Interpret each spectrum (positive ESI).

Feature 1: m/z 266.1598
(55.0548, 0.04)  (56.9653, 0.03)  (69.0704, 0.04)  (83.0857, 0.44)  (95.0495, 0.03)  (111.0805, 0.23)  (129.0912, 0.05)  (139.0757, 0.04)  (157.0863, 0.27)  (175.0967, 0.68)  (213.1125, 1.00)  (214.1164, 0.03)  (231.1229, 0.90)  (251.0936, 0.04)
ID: Tentatively the lipid MG 8:1;O2 (C11H20O6, [M+NH4]+). Eluted at 2.0 min.
Fragment ions: m/z 231.1229 C11H19O5+ (loss of H2O + NH3); m/z 213.1125 C11H17O4+ (loss of 2 H2O + NH3); m/z 175.0967 C8H15O4+ (loss of C3H9NO2); m/z 157.0863 C8H13O3+ (loss of C3H11NO3); m/z 129.0912 C7H13O2+ (loss of C4H11NO4); m/z 111.0805 C7H11O+ (loss of C4H13NO5); m/z 83.0857 C6H11+ (loss of C5H13NO6); m/z 69.0704 C5H9+ (loss of C6H15NO6); m/z 55.0548 C4H7+

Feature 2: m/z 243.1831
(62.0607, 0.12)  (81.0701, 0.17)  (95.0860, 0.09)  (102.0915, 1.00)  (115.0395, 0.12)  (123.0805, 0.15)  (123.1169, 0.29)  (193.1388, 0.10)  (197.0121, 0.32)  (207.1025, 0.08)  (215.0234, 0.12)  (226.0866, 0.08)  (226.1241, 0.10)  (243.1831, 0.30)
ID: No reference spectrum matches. Formula: undetermined. Small ions: 123.1169 C9H15+, 95.0860 C7H11+, 81.0701 C6H9+, 62.0607 C2H8NO+. Eluted at 2.1 min.

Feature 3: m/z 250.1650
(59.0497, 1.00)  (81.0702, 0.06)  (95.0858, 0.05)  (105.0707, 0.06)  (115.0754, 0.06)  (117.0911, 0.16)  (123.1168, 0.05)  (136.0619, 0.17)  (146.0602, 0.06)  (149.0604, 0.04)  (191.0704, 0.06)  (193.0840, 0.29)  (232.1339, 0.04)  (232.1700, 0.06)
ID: Best ion formula, uncertain: C11H24NO5+. Eluted at 2.1 min.
Fragment ions: m/z 123.1168 C9H15+ (loss of C2H9NO5); m/z 117.0911 C6H13O2+ (loss of C5H11NO3); m/z 115.0754 C6H11O2+ (loss of C5H13NO3); m/z 105.0707 C8H9+ (loss of C3H15NO5); m/z 95.0858 C7H11+ (loss of C4H13NO5); m/z 81.0702 C6H9+ (loss of C5H15NO5); m/z 59.0497 C3H7O+ (loss of C8H17NO4)

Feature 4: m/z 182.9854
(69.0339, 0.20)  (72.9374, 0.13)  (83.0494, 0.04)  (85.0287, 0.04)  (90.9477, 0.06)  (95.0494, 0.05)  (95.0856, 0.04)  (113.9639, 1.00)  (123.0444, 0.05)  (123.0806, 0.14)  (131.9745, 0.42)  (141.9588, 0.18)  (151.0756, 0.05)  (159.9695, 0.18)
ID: Likely inorganic or metal-containing ion. Eluted at 2.0 min.

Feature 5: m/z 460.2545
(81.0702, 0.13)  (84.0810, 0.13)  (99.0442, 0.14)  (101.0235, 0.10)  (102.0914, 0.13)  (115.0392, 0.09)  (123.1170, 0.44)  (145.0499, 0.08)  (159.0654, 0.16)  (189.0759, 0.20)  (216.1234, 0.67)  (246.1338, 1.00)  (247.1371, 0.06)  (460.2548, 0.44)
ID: Ion C22H38NO9+, likely [M+H]+ of C22H37NO9; structure open. Eluted at 2.0 min.
Fragment ions: m/z 460.2548 C22H38NO9+ precursor; m/z 246.1338 C11H20NO5+; m/z 216.1234 C10H18NO4+; m/z 189.0759 C8H13O5+; m/z 159.0654 C7H11O4+; m/z 145.0499 C6H9O4+; m/z 123.1170 C9H15+; m/z 115.0392 C5H7O3+; m/z 102.0914 C5H12NO+; m/z 101.0235 C4H5O3+; m/z 99.0442 C5H7O2+; m/z 84.0810 C5H10N+; m/z 81.0702 C6H9+
Chance of each structure for C22H37NO9 [M+H]+: 20% COC(=O)CCC(=O)OC1CC(C)(C)N(CCOC(=O)CCC(=O)OCCO)C(C)(C)C1 (in silico); 80% other

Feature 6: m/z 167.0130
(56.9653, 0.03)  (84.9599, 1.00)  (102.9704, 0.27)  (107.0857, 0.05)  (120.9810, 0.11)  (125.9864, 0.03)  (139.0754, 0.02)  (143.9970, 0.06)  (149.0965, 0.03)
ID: Likely inorganic or metal-containing ion. Eluted at 2.1 min.

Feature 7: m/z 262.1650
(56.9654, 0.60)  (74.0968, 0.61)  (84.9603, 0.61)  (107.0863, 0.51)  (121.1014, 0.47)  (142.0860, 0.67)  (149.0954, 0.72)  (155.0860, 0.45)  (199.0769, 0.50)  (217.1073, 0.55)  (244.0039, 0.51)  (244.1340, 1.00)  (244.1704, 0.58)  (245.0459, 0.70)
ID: Ion formula C12H24NO5+; adduct and structure open. A better scan would help confirm this. Eluted at 2.1 min.

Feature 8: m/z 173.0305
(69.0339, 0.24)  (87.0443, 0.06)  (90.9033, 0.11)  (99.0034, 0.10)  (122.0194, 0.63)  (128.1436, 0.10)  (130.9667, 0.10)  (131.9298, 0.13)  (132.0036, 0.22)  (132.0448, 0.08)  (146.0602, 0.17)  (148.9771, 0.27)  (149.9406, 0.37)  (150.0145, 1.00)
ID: Likely inorganic or metal-containing ion. A better scan would help confirm this. Eluted at 2.1 min.

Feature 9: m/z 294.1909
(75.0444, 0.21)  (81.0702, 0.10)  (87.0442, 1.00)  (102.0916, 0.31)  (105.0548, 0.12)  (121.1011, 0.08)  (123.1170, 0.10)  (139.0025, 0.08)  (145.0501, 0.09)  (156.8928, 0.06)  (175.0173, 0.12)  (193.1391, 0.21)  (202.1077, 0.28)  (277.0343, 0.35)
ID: Best ion formula, uncertain: C13H28NO6+. A better scan would help confirm this. Eluted at 2.0 min.
Fragment ions: m/z 145.0501 C6H9O4+ (loss of C7H19NO2); m/z 123.1170 C9H15+ (loss of C4H13NO6); m/z 121.1011 C9H13+ (loss of C4H15NO6); m/z 105.0548 C4H9O3+ (loss of C9H19NO3); m/z 102.0916 C5H12NO+ (loss of C8H16O5); m/z 87.0442 C4H7O2+; m/z 81.0702 C6H9+; m/z 75.0444 C3H7O2+
Chance of each structure for C13H24O6 [M+NH4]+: 11% C#CCOCCOCCOCCOCCOCCO; 89% other

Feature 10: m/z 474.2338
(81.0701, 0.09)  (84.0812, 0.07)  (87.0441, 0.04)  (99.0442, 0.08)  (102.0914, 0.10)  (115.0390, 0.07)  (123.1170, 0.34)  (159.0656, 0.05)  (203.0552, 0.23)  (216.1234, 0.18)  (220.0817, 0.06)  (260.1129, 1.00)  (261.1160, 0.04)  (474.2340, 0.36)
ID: Best ion formula, uncertain: C22H36NO10+. Eluted at 2.1 min.
Fragment ions: m/z 474.2340 C22H36NO10+ precursor; m/z 260.1129 C11H18NO6+; m/z 220.0817 C8H14NO6+; m/z 216.1234 C10H18NO4+; m/z 203.0552 C8H11O6+; m/z 159.0656 C7H11O4+; m/z 123.1170 C9H15+; m/z 115.0390 C5H7O3+; m/z 102.0914 C5H12NO+; m/z 99.0442 C5H7O2+; m/z 84.0812 C5H10N+; m/z 81.0701 C6H9+

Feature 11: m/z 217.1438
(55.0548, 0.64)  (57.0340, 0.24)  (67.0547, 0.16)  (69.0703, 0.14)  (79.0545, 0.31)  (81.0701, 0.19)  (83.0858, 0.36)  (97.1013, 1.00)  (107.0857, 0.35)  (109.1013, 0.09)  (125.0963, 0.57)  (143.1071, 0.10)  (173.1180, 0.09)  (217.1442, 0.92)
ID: Tentatively the lipid MG 8:0;O (C11H22O5, [M+H-H2O]+). Eluted at 2.0 min.
Fragment ions: m/z 217.1442 C11H21O4+ precursor; m/z 173.1180 C9H17O3+ (loss of C2H4O); m/z 143.1071 C8H15O2+ (loss of C3H6O2); m/z 125.0963 C8H13O+ (loss of C3H8O3); m/z 109.1013 C8H13+ (loss of C3H8O4); m/z 107.0857 C8H11+ (loss of C3H10O4); m/z 97.1013 C7H13+ (loss of C4H8O4); m/z 83.0858 C6H11+ (loss of C5H10O4); m/z 81.0701 C6H9+ (loss of C5H12O4); m/z 79.0545 C6H7+ (loss of C5H14O4); m/z 69.0703 C5H9+ (loss of C6H12O4); m/z 67.0547 C5H7+ (loss of C6H14O4); m/z 57.0340 C3H5O+ (loss of C8H16O3); m/z 55.0548 C4H7+ (loss of C7H14O4)

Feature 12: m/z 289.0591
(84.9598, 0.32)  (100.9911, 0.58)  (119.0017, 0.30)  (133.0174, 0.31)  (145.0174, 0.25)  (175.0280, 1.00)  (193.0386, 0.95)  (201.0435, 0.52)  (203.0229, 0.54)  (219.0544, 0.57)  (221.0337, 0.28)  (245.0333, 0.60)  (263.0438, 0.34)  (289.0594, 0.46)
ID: Likely calcium adduct ion: CaC10H17O7+. Eluted at 2.1 min.

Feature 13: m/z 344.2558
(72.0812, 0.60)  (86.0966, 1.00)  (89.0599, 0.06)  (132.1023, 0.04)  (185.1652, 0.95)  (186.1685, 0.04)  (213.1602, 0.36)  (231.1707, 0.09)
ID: [M+H]+ of C17H33N3O4; a weak lead is Val-Leu-Ile, CCC(C)C(NC(=O)C(CC(C)C)NC(=O)C(N)C(C)C)C(=O)O or something close to it. Eluted at 2.1 min.
Fragment ions: m/z 231.1707 C11H23N2O3+ (loss of C6H11NO); m/z 213.1602 C11H21N2O2+ (loss of C6H13NO2); m/z 185.1652 C10H21N2O+ (loss of C7H13NO3); m/z 132.1023 C6H14NO2+; m/z 86.0966 C5H12N+; m/z 72.0812 C4H10N+
Chance of each structure for C17H33N3O4 [M+H]+: 6% Val-Ile-Ile, CCC(C)C(NC(=O)C(NC(=O)C(N)C(C)C)C(C)CC)C(=O)O; 4% Val-Ile-Leu, CCC(C)C(NC(=O)C(N)C(C)C)C(=O)NC(CC(C)C)C(=O)O; 3% Val-Leu-Ile, CCC(C)C(NC(=O)C(CC(C)C)NC(=O)C(N)C(C)C)C(=O)O; 87% other

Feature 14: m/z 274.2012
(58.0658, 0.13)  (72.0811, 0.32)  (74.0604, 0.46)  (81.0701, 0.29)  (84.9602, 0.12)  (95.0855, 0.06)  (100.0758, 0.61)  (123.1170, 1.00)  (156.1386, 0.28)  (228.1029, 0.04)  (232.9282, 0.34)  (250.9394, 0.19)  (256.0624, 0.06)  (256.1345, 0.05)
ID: Ion C14H28NO4+, likely [M+H]+ of C14H27NO4; structure open. Eluted at 2.1 min.
Fragment ions: m/z 156.1386 C9H18NO+ (loss of C5H10O3); m/z 123.1170 C9H15+ (loss of C5H13NO4); m/z 100.0758 C5H10NO+ (loss of C9H18O3); m/z 95.0855 C7H11+ (loss of C7H17NO4); m/z 81.0701 C6H9+ (loss of C8H19NO4); m/z 74.0604 C3H8NO+; m/z 72.0811 C4H10N+; m/z 58.0658 C3H8N+

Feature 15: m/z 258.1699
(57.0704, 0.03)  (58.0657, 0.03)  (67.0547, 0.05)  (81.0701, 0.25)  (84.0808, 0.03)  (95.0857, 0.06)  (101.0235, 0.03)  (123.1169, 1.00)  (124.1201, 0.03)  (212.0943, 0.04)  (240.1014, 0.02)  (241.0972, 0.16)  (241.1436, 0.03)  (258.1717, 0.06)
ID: Ion C13H24NO4+, likely [M+NH4]+ of C13H20O4; structure open. Eluted at 2.0 min.
Fragment ions: m/z 258.1717 C13H24NO4+ precursor; m/z 123.1169 C9H15+ (loss of C4H9NO4); m/z 95.0857 C7H11+ (loss of C6H13NO4); m/z 81.0701 C6H9+ (loss of C7H15NO4); m/z 67.0547 C5H7+ (loss of C8H17NO4)

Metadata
Source given for the study: environmental samples
MS platform: Q Exactive
Preparation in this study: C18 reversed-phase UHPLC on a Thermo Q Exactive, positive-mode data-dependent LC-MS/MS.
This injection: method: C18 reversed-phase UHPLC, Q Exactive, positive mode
Study: EMP 500 Metabolomics
